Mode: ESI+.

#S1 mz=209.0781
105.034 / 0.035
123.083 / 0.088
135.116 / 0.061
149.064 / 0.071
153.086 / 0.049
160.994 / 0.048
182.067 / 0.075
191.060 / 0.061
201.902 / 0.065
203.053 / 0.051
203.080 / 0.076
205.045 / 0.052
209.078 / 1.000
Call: Best ion formula, uncertain: C9H14NaO4+. This ion alone may not settle the call. It comes off at 70 s.

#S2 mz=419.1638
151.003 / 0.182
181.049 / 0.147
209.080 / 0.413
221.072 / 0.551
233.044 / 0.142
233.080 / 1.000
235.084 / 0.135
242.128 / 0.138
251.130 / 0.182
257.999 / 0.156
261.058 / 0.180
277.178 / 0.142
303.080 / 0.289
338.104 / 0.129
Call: Tentative formulas, best first: C21H27N2O5S+ (score 0.09, explains 96%). It comes off at 133 s.

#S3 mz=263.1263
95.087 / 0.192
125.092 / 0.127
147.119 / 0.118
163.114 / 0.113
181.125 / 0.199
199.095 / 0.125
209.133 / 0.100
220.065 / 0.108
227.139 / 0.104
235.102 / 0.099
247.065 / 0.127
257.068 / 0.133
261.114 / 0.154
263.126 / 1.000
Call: Best ion formula, uncertain: C13H20NaO4+. This ion alone may not settle the call. It comes off at 199 s.

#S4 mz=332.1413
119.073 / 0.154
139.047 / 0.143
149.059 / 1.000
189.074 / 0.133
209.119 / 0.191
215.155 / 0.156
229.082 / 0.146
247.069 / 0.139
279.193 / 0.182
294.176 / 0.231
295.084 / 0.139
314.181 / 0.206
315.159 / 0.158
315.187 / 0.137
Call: Tentative formulas, best first: C17H22N3O2S+ (score 0.21, explains 53%). It comes off at 223 s.

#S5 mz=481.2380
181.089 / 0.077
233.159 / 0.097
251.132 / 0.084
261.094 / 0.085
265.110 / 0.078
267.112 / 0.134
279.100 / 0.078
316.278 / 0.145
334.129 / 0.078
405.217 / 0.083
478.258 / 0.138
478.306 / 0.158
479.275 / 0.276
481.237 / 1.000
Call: Unassigned. It comes off at 283 s.

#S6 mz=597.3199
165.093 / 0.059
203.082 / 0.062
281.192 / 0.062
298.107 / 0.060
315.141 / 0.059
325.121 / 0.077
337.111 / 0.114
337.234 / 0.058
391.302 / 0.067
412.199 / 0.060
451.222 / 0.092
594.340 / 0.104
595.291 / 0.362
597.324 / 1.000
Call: No annotation. It comes off at 322 s.

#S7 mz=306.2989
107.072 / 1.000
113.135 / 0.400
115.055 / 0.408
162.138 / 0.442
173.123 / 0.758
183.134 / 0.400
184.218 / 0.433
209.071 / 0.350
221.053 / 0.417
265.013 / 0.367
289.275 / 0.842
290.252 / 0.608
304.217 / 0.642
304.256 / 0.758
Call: Best ion formula, uncertain: C17H40NO3+. This ion alone may not settle the call. Some main peaks are unassigned, so the spectrum may be mixed. It comes off at 416 s.

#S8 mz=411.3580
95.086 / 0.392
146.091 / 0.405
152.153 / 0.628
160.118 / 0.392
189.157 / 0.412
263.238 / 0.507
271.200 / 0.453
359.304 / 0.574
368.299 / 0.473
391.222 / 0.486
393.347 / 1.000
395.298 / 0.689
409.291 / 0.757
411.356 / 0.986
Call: Losses from the precursor: H2O to 393.347. By mass alone: 95.086 C7H11+. It comes off at 447 s.

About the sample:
Organism or sample type: Homo sapiens
Acquired on: maXis
Preparation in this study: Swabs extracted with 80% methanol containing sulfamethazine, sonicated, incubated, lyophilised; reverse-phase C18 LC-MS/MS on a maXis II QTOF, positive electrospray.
Treatment: decomposition of donor body outdoors
Material: skin swab
Extract: 80% methanol
Method: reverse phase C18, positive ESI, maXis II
Clinical group: deceased
Study: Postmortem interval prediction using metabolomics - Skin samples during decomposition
